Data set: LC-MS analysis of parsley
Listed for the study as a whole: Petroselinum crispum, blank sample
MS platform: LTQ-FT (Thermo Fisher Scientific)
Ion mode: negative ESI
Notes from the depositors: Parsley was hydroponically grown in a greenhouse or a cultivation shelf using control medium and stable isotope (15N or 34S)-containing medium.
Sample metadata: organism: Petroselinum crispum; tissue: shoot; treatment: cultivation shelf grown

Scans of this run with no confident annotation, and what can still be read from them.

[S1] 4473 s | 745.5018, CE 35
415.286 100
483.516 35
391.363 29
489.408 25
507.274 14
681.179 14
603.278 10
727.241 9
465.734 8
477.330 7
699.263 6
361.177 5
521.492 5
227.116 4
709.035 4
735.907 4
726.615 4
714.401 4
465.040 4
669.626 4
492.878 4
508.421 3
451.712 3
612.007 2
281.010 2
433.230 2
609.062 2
Best ion formula, uncertain: C40H74O10P-.

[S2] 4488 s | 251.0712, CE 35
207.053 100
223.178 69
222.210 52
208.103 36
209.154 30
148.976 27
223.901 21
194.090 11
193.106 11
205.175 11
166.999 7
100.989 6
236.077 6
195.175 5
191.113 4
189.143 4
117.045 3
The ion is C16H11O3-. A better scan would help confirm this.

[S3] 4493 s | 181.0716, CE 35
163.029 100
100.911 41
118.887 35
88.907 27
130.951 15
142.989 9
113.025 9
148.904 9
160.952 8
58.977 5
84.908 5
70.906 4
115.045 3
Best ion formula, uncertain: C6H13O6-. Some main peaks are unassigned, so the spectrum may be mixed.

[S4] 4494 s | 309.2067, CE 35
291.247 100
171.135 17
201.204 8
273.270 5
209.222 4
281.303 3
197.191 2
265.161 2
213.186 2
The ion is C18H29O4-. A better scan would help confirm this. Some main peaks are unassigned, so the spectrum may be mixed.

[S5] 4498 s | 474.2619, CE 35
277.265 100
The ion is C23H41NO7P-. A better scan would help confirm this.

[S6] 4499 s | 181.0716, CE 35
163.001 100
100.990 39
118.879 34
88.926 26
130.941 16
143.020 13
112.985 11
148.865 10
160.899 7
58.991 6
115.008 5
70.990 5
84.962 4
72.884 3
Best ion formula, uncertain: C6H13O6-. Some main peaks are unassigned, so the spectrum may be mixed.

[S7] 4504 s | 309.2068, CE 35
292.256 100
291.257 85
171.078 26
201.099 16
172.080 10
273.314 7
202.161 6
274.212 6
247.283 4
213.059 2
The ion is C18H29O4-. A better scan would help confirm this. Some main peaks are unassigned, so the spectrum may be mixed.

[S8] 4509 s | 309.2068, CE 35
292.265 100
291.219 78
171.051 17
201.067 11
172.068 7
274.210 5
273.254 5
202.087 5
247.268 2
Best ion formula, uncertain: C18H29O4-. Some main peaks are unassigned, so the spectrum may be mixed.
